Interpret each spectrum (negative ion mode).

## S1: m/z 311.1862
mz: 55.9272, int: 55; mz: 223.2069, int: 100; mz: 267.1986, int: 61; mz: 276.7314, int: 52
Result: Composition C17H27O5-; not identified further. The spectrum may be mixed. RT = 11.3 min CE 30.

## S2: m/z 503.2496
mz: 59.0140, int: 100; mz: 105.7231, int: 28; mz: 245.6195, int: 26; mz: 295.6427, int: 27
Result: Ion formula probably C24H39O11-. This ion alone may not settle the call. (p = 0.73) The spectrum may be mixed. RT = 11.3 min CE 30.
Assigned peaks: 59.0140 C2H3O2-

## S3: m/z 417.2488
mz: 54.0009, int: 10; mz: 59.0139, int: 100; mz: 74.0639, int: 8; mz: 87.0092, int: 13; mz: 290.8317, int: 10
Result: Ion formula probably C21H37O8-. (p = 0.76) The spectrum may be mixed. RT = 11.3 min CE 30.
Assigned peaks: 59.0139 C2H3O2- | 87.0092 C3H3O3-

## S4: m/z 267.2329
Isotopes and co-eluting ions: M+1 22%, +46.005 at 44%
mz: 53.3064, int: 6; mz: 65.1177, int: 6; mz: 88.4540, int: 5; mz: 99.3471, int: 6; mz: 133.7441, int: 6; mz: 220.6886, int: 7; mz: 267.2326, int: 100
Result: Ion formula probably C17H31O2-. A better scan would help confirm this. RT = 11.3 min CE 30.

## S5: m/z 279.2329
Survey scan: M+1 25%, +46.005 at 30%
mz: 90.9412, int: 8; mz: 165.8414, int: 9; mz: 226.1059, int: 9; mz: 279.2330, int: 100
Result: Ion formula probably C18H31O2-. A better scan would help confirm this. RT = 11.3 min CE 30.

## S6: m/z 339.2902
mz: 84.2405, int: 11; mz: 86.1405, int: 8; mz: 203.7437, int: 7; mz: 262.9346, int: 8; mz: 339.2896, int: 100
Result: Composition C21H39O3-; not identified further. A better scan would help confirm this. The spectrum may be mixed. RT = 11.3 min CE 30.

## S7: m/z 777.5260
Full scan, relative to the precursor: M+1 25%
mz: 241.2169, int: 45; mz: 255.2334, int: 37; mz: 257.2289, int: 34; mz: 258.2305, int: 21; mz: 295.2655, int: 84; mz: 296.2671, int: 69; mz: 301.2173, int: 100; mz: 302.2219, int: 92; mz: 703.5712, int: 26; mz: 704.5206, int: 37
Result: Composition C44H75NO8P-; not identified further. What was isolated is the M+1 isotope of that ion. RT = 11.3 min CE 30.

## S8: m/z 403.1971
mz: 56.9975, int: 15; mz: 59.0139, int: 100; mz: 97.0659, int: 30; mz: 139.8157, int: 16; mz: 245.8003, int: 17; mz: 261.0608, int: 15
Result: Ion formula probably C19H31O9-. (p = 0.65) The spectrum may be mixed. RT = 11.3 min CE 30.
Assigned peaks: 56.9975 C2HO2- | 59.0139 C2H3O2- | 97.0659 C6H9O- | 261.0608 C10H13O8- (C9H18O lost)

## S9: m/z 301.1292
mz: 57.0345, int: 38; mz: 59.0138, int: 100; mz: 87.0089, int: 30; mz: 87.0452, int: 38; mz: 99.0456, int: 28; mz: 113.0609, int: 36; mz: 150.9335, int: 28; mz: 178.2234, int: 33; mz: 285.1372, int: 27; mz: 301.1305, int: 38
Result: Ion formula probably C14H21O7-. (p = 0.60) The spectrum may be mixed. RT = 11.3 min CE 30.
Assigned peaks: 57.0345 C3H5O- | 59.0138 C2H3O2- | 87.0089 C3H3O3- | 87.0452 C4H7O2- | 99.0456 C5H7O2- | 113.0609 C6H9O2- (C8H12O5 lost) | 301.1305 C14H21O7- precursor

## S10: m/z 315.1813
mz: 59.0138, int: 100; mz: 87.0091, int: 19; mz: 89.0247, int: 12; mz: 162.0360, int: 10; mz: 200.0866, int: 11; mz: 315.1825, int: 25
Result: Ion formula probably C16H27O6-. (p = 0.83) The spectrum may be mixed. RT = 11.3 min CE 30.
Assigned peaks: 59.0138 C2H3O2- | 87.0091 C3H3O3- | 89.0247 C3H5O3- | 315.1825 C16H27O6- precursor

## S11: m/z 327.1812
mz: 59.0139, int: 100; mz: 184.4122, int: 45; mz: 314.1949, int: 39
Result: Composition C17H27O6-; not identified further. A better scan would help confirm this. (p = 0.96) The spectrum may be mixed. RT = 11.3 min CE 30.
Assigned peaks: 59.0139 C2H3O2-

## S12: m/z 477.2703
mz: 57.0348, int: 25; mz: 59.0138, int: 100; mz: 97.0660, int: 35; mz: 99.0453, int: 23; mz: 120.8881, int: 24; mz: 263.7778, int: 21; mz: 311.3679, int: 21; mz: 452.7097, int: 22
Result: Ion formula probably C23H41O10-. This ion alone may not settle the call. (p = 0.72) The spectrum may be mixed. RT = 11.3 min CE 30.
Assigned peaks: 57.0348 C3H5O- | 59.0138 C2H3O2- | 97.0660 C6H9O- | 99.0453 C5H7O2-

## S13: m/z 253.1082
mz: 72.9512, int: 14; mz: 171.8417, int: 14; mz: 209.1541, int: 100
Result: Ion formula probably C13H17O5-. This ion alone may not settle the call. Some main peaks are unassigned, so the spectrum may be mixed. The spectrum may be mixed. RT = 11.3 min CE 30.

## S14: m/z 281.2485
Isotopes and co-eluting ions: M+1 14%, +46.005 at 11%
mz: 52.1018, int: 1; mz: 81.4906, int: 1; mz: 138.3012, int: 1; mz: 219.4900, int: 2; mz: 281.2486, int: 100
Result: Ion formula probably C18H33O2-. A better scan would help confirm this. RT = 11.3 min CE 30.

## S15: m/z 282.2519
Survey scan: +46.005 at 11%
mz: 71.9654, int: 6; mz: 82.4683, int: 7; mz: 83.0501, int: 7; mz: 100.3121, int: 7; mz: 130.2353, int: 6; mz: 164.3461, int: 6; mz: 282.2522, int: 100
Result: Ion formula probably C18H33O2-. What was isolated is the M+1 isotope of that ion. RT = 11.3 min CE 30.

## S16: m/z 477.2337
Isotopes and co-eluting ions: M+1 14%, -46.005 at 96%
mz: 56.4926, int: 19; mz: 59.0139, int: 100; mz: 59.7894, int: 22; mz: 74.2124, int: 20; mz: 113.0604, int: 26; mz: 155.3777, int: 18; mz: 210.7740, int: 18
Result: Ion formula probably C22H37O11-. (p = 0.71). RT = 11.3 min CE 30.
Assigned peaks: 59.0139 C2H3O2- | 113.0604 C6H9O2-

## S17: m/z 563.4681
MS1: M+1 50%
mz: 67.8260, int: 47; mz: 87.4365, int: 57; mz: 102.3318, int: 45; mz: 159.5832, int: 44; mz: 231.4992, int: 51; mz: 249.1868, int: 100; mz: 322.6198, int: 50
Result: Ion formula probably C35H63O5-. A better scan would help confirm this. Some main peaks are unassigned, so the spectrum may be mixed. RT = 11.3 min CE 30.

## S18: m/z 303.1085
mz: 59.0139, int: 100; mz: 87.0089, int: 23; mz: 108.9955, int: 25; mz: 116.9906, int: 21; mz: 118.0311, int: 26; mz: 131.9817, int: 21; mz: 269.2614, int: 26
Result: Composition C13H19O8-; not identified further. A better scan would help confirm this. (p = 0.91) The spectrum may be mixed. RT = 11.3 min CE 30.
Assigned peaks: 59.0139 C2H3O2- | 87.0089 C3H3O3-

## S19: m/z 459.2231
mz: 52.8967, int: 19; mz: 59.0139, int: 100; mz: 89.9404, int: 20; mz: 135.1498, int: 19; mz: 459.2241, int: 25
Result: Ion formula probably C22H35O10-. A better scan would help confirm this. (p = 0.74) The spectrum may be mixed. RT = 11.3 min CE 30.
Assigned peaks: 59.0139 C2H3O2- | 459.2241 C22H35O10- precursor

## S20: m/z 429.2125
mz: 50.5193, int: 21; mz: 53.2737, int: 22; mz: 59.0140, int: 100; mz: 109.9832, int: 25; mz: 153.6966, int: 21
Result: Composition C21H33O9-; not identified further. A better scan would help confirm this. (p = 0.93) The spectrum may be mixed. RT = 11.3 min CE 30.
Assigned peaks: 59.0140 C2H3O2-

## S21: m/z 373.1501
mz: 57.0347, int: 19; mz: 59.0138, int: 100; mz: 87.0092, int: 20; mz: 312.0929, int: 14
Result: Ion formula probably C17H25O9-. A better scan would help confirm this. (p = 0.84) The spectrum may be mixed. RT = 11.3 min CE 30.
Assigned peaks: 57.0347 C3H5O- | 59.0138 C2H3O2- | 87.0092 C3H3O3-

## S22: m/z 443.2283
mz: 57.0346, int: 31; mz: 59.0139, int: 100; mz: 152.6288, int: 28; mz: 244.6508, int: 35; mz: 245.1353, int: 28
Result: Ion formula probably C22H35O9-. This ion alone may not settle the call. (p = 0.82) The spectrum may be mixed. RT = 11.3 min CE 30.
Assigned peaks: 57.0346 C3H5O- | 59.0139 C2H3O2-

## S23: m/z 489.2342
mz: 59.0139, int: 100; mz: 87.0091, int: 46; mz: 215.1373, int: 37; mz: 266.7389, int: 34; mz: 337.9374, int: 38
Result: Ion formula probably C23H37O11-. A better scan would help confirm this. (p = 0.81) The spectrum may be mixed. RT = 11.3 min CE 30.
Assigned peaks: 59.0139 C2H3O2- | 87.0091 C3H3O3-

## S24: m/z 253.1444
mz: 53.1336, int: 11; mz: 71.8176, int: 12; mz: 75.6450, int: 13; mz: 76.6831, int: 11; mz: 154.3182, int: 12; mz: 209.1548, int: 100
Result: Ion C14H21O4-, likely [M-H]- of C14H22O4; structure open. A better scan would help confirm this. (p = 0.92) The spectrum may be mixed. RT = 11.4 min CE 30.
Possible structures for C14H22O4 [M-H]- (probability): C=C1C(=O)OC(CCCCCCCC)C1C(=O)O: 29% | 2-hexyl-5-oxo-4-propan-2-ylideneoxolane-3-carboxylic acid, CCCCCCC1OC(=O)C(=C(C)C)C1C(=O)O: 12% | 4-methyl-2-octyl-5-oxo-2H-furan-3-carboxylic acid, CCCCCCCCC1OC(=O)C(C)=C1C(=O)O: 5% | other: 54%
Assigned peaks: 209.1548 C13H21O2- (CO2 lost)

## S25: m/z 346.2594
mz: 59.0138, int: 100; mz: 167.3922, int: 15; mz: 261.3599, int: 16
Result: Composition C18H36NO5-; not identified further. A better scan would help confirm this. (p = 0.95). RT = 11.4 min CE 30.
Assigned peaks: 59.0138 C2H3O2-

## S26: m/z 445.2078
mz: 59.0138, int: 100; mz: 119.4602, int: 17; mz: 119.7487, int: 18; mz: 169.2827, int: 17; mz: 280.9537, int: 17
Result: Ion formula probably C21H33O10-. A better scan would help confirm this. (p = 0.77) The spectrum may be mixed. RT = 11.4 min CE 30.
Assigned peaks: 59.0138 C2H3O2-

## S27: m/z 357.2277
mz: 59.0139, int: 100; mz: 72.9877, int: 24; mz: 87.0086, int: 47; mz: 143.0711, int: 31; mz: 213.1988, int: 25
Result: Ion formula probably C19H33O6-. (p = 0.87) The spectrum may be mixed. RT = 11.4 min CE 30.
Assigned peaks: 59.0139 C2H3O2- | 87.0086 C3H3O3- | 143.0711 C7H11O3-

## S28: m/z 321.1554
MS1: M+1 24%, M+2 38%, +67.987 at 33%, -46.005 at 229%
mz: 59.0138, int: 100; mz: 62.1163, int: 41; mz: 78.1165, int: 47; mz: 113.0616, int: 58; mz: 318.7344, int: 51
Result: Composition C14H25O8-; not identified further. (p = 0.90). RT = 11.4 min CE 30.
Assigned peaks: 59.0138 C2H3O2- | 113.0616 C6H9O2-

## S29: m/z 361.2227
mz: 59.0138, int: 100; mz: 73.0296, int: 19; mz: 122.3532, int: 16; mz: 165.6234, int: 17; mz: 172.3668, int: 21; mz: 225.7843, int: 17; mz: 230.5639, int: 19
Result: Composition C18H33O7-; not identified further. (p = 0.92) The spectrum may be mixed. RT = 11.4 min CE 30.
Assigned peaks: 59.0138 C2H3O2- | 73.0296 C3H5O2-

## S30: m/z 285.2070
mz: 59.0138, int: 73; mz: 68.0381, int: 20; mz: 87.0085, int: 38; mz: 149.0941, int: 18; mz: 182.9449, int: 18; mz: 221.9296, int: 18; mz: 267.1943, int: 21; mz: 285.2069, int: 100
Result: Composition C16H29O4-; not identified further. A better scan would help confirm this. (p = 0.97) The spectrum may be mixed. RT = 11.4 min CE 30.
Assigned peaks: 59.0138 C2H3O2- | 87.0085 C3H3O3- (C13H26O lost) | 285.2069 C16H29O4- precursor

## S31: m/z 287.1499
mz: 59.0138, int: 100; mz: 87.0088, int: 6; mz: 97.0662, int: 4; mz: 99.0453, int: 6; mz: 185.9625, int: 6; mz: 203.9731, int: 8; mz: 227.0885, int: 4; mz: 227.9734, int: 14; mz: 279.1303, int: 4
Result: Ion formula probably C14H23O6-. (p = 0.57) The spectrum may be mixed. RT = 11.4 min CE 30.
Assigned peaks: 59.0138 C2H3O2- | 87.0088 C3H3O3- | 99.0453 C5H7O2- (C9H16O4 lost)

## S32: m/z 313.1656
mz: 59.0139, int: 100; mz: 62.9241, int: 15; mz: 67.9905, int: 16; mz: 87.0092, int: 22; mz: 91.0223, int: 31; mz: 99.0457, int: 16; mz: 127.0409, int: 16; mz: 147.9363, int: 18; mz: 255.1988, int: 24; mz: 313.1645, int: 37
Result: Ion formula probably C16H25O6-. A better scan would help confirm this. (p = 0.86) The spectrum may be mixed. RT = 11.4 min CE 30.
Assigned peaks: 59.0139 C2H3O2- | 67.9905 C3O2-• | 87.0092 C3H3O3- | 99.0457 C5H7O2- | 127.0409 C6H7O3- (C10H18O3 lost) | 313.1645 C16H25O6- precursor

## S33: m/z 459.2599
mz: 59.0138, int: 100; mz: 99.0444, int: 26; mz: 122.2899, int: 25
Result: Ion formula probably C23H39O9-. A better scan would help confirm this. (p = 0.83) The spectrum may be mixed. RT = 11.4 min CE 30.
Assigned peaks: 59.0138 C2H3O2- | 99.0444 C5H7O2-

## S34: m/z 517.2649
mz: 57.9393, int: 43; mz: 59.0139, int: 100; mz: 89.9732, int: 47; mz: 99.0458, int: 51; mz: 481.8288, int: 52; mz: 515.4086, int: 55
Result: Ion formula probably C25H41O11-. A better scan would help confirm this. Some main peaks are unassigned, so the spectrum may be mixed. The spectrum may be mixed. RT = 11.4 min CE 30.

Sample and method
Species: Caenorhabditis elegans
Acquired on: Thermo Orbitrap ID-X Tribrid
Study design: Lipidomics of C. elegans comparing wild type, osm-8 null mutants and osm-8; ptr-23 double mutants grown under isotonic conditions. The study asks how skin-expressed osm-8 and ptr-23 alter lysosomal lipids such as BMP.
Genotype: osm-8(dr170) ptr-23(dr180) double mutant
Time: day 1 adult
Method: negative mode lipidomics, C18
Material: whole worms (day 1 adults)
Medium: NGM plates with OP50, 51 mM NaCl
Study: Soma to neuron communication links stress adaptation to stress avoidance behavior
